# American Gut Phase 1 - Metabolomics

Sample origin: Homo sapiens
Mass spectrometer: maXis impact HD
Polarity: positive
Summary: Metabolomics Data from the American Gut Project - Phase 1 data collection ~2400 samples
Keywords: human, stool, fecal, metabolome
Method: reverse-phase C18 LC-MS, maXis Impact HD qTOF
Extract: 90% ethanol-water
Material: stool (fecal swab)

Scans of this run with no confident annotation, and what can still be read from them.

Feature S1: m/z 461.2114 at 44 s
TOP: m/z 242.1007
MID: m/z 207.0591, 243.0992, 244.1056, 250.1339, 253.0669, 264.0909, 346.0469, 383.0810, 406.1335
Ion formula C18H34N2NaO10+; adduct and structure open. A better scan would help confirm this. (p = 0.95).
Annotated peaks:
- 253.0669 = C7H13N2O8+
- 242.1007 = C9H17NNaO5+
- 207.0591 = C4H12N2NaO6+

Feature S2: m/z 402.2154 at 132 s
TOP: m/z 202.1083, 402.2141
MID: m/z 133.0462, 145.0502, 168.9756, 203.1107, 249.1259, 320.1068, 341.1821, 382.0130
No confident match or formula.

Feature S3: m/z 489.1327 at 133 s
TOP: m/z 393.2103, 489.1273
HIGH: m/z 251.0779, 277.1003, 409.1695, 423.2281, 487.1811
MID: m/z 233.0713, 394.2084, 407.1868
Not annotated.

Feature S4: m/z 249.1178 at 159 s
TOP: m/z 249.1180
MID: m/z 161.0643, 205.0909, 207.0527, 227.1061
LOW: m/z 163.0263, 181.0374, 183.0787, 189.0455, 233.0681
No confident match or formula.

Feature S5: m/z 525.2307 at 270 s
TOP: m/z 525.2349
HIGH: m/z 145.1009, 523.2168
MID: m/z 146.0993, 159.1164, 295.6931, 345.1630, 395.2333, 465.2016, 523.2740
Low-mass fragments fit 159.1164 C12H15+, 145.1009 C11H13+.

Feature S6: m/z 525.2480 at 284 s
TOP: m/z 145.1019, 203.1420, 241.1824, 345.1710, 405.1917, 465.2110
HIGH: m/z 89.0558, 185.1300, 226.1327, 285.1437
Low-mass fragments fit 145.1019 C11H13+.

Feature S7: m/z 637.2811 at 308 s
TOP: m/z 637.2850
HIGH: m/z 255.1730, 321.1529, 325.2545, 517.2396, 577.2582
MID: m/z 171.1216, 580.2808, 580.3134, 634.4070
Best ion formula, uncertain: C30H46NaO13+. A better scan would help confirm this.

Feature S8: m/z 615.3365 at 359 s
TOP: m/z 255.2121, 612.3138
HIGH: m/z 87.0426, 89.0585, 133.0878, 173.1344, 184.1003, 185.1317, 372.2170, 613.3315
Unknown.
